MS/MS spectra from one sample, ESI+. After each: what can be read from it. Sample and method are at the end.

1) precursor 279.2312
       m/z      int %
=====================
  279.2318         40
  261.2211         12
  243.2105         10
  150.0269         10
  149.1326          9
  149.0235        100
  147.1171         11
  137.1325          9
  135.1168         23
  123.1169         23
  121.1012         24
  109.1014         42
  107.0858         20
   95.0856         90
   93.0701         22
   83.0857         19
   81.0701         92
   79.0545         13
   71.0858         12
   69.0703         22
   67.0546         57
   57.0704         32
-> Composition C18H31O2+; not identified further. (p = 1.00). RT 5.4 min.
Assigned peaks: 279.2318 C18H31O2+ (precursor); 261.2211 C18H29O+ (H2O lost); 243.2105 C18H27+ (2 H2O lost); 149.1326 C11H17+ (C7H14O2 lost); 147.1171 C11H15+ (C7H16O2 lost); 137.1325 C10H17+ (C8H14O2 lost); 135.1168 C10H15+ (C8H16O2 lost); 123.1169 C9H15+ (C9H16O2 lost); 121.1012 C9H13+ (C9H18O2 lost); 109.1014 C8H13+ (C10H18O2 lost); 107.0858 C8H11+ (C10H20O2 lost); 95.0856 C7H11+ (C11H20O2 lost); 93.0701 C7H9+ (C11H22O2 lost); 83.0857 C6H11+ (C12H20O2 lost); 81.0701 C6H9+ (C12H22O2 lost); 79.0545 C6H7+; 71.0858 C5H11+; 69.0703 C5H9+; 67.0546 C5H7+; 57.0704 C4H9+

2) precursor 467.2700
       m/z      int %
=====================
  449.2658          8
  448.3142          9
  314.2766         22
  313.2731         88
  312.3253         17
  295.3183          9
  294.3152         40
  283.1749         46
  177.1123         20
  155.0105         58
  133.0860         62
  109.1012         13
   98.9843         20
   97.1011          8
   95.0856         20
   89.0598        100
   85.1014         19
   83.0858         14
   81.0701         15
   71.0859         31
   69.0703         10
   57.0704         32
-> By mass alone: 109.1012 C8H13+, 97.1011 C7H13+, 95.0856 C7H11+, 89.0598 C4H9O2+, 85.1014 C6H13+, 83.0858 C6H11+, 81.0701 C6H9+, 71.0859 C5H11+, 69.0703 C5H9+, 57.0704 C4H9+. RT 5.5 min.

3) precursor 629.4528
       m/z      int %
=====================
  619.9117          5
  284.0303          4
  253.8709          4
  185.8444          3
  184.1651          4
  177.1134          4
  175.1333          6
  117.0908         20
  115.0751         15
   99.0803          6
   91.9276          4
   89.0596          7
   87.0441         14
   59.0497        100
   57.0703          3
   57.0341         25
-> Candidate ion formulas, none certain: C35H66O7P+ (score 0.51, explains 80%); C37H61N2O6+ (score 0.12, explains 80%). Top candidate: [M+H]+ of C35H65O7P. Assuming C35H66O7P+: assigned ions: 175.1333 C9H19O3+, 117.0908 C6H13O2+, 115.0751 C6H11O2+, 99.0803 C6H11O+, 87.0441 C4H7O2+, 59.0497 C3H7O+, 57.0341 C3H5O+. RT 6.3 min.

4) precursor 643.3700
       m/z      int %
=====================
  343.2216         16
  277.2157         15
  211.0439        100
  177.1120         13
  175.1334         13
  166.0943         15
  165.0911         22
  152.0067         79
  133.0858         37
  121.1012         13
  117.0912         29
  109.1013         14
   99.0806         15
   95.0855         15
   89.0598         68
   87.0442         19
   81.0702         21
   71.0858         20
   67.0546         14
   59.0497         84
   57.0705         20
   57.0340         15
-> By mass alone: 121.1012 C9H13+, 109.1013 C8H13+, 95.0855 C7H11+, 89.0598 C4H9O2+, 87.0442 C4H7O2+, 81.0702 C6H9+, 71.0858 C5H11+, 67.0546 C5H7+, 59.0497 C3H7O+, 57.0705 C4H9+, 57.0340 C3H5O+. RT 5.4 min.

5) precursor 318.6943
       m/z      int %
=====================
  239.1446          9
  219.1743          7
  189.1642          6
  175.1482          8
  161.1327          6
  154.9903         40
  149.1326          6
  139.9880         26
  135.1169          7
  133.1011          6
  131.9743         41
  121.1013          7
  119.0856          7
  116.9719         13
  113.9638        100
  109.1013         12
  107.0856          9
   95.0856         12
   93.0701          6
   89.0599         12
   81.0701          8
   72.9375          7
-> By mass alone: 109.1013 C8H13+, 107.0856 C8H11+, 95.0856 C7H11+, 93.0701 C7H9+, 89.0599 C4H9O2+, 81.0701 C6H9+. RT 5.5 min.

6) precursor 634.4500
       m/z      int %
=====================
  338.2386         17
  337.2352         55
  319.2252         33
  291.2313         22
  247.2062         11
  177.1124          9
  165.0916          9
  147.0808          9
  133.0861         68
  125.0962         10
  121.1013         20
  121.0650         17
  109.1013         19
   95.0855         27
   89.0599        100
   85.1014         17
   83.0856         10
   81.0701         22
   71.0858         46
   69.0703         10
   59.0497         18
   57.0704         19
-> [M+NH4]+ of C33H60O10; best candidate, uncertain: Nonoxynol-9, CCCCCCCCCc1ccc(OCCOCCOCCOCCOCCOCCOCCOCCOCCO)cc1. (p = 0.56). RT 5.4 min.
Structure candidates for C33H60O10 [M+NH4]+, most likely first: Nonoxynol-9, CCCCCCCCCc1ccc(OCCOCCOCCOCCOCCOCCOCCOCCOCCO)cc1 (56%); other (44%)
Assigned peaks: 337.2352 C20H33O4+; 319.2252 C20H31O3+; 291.2313 C19H31O2+; 247.2062 C17H27O+; 177.1124 C8H17O4+; 165.0916 C10H13O2+; 147.0808 C10H11O+; 133.0861 C6H13O3+; 125.0962 C8H13O+; 121.1013 C9H13+; 121.0650 C8H9O+; 109.1013 C8H13+; 95.0855 C7H11+; 89.0599 C4H9O2+; 85.1014 C6H13+; 83.0856 C6H11+; 81.0701 C6H9+; 71.0858 C5H11+; 69.0703 C5H9+; 59.0497 C3H7O+; 57.0704 C4H9+

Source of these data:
Organism: Mus musculus
Acquired on: Q Exactive
Study design: Fecal metabolomics of mice subjected to sleep disruption compared with undisturbed controls. Mice on regular chow or high-fat diet were sampled before sleep disruption and 2 and 4 days after it began.
Preparation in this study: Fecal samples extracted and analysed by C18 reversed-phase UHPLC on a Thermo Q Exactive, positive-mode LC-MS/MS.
Latitude and longitude as deposited: 42.06 N, 87.67 W
Medium: regular chow diet
Method: C18 RP UHPLC, Q Exactive, positive mode
Time: day 2 of sleep disruption
Strain: C57BL/6N
Treatment: sleep disruption
Material: feces
Data set: ONR MouseStudy
Keywords: Sleep Disruption
Repository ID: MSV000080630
